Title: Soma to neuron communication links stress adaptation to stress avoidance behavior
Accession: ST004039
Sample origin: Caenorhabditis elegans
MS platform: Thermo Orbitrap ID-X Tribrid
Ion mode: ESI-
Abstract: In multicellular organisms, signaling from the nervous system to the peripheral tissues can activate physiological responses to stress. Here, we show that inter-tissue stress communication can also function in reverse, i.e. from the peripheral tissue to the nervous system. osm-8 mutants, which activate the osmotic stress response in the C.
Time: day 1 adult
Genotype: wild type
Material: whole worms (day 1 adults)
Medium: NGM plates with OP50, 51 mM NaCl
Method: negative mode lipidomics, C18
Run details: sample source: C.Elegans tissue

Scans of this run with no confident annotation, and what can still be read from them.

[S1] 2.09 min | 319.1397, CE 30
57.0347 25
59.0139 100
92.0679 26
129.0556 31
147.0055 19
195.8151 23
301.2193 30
Ion formula probably C14H23O8-. Estimated probability 0.70. The spectrum may be mixed.
Peaks: 57.0347 = C3H5O-; 59.0139 = C2H3O2-; 129.0556 = C6H9O3-

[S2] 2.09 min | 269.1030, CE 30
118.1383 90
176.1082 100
Ion formula probably C13H17O6-. This scan alone may not settle the call. The spectrum may be mixed.

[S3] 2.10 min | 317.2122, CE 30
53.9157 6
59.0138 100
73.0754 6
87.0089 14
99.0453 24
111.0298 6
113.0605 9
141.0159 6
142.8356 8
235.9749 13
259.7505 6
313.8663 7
Ion formula probably C20H29O3-. Estimated probability 0.85. The spectrum may be mixed.
Peaks: 59.0138 = C2H3O2-; 87.0089 = C3H3O3-; 99.0453 = C5H7O2-; 113.0605 = C6H9O2-

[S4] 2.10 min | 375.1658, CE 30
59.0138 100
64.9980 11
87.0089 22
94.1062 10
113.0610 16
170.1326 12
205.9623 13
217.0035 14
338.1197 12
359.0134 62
Ion formula probably C17H27O9-. Estimated probability 0.81. The spectrum may be mixed.
Peaks: 59.0138 = C2H3O2-; 87.0089 = C3H3O3-; 113.0610 = C6H9O2-

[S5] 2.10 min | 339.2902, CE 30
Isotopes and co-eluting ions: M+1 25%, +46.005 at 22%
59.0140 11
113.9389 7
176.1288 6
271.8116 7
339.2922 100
Ion formula probably C21H39O3-.

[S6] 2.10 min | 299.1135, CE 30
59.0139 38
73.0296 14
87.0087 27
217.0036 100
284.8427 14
Ion formula probably C14H19O7-. Another ion of the same compound would help confirm this. The spectrum may be mixed.

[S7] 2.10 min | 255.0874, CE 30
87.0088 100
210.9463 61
The ion is C12H15O6-. This scan alone may not settle the call. Estimated probability 0.94. The spectrum may be mixed.
Peaks: 87.0088 = C3H3O3-

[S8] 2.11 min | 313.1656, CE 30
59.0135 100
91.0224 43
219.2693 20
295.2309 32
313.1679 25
Ion formula probably C16H25O6-. This scan alone may not settle the call. Estimated probability 0.88. The spectrum may be mixed.
Peaks: 59.0135 = C2H3O2-; 313.1679 = C16H25O6- precursor

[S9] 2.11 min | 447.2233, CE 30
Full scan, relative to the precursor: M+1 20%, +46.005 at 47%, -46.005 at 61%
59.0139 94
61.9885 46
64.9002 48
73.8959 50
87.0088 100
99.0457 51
Ion formula probably C21H35O10-. Estimated probability 0.81.
Peaks: 59.0139 = C2H3O2-; 87.0088 = C3H3O3-; 99.0457 = C5H7O2-

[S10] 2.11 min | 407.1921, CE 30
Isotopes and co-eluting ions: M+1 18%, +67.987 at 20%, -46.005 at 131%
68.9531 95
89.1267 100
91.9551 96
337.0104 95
The ion is C18H31O10-. This scan alone may not settle the call. Some main peaks are unassigned, so the spectrum may be mixed.

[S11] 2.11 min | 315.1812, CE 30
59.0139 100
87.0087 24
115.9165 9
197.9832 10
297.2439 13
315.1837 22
Ion formula probably C16H27O6-. Estimated probability 0.65. The spectrum may be mixed.
Peaks: 59.0139 = C2H3O2-; 87.0087 = C3H3O3-; 315.1837 = C16H27O6- precursor

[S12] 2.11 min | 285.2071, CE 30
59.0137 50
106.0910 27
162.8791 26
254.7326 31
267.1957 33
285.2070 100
The ion is C16H29O4-. The spectrum may be mixed.

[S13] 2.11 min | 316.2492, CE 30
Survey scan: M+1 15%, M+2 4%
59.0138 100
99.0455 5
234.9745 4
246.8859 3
Ion formula probably C17H34NO4-. Estimated probability 0.63.
Peaks: 59.0138 = C2H3O2-; 99.0455 = C5H7O2-

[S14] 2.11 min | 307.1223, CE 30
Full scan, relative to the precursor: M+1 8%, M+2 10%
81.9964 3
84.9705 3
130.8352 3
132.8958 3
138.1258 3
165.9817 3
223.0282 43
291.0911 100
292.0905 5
Ranked ion formulas (unconfirmed): C13H23O6S- (58% of fragment height).

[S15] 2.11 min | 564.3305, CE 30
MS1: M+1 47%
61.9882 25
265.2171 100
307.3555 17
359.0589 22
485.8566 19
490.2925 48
Ion formula probably C27H51NO9P-. Class: Glycerophospholipids. Estimated probability 0.76.
Peaks: 265.2171 = C17H29O2-
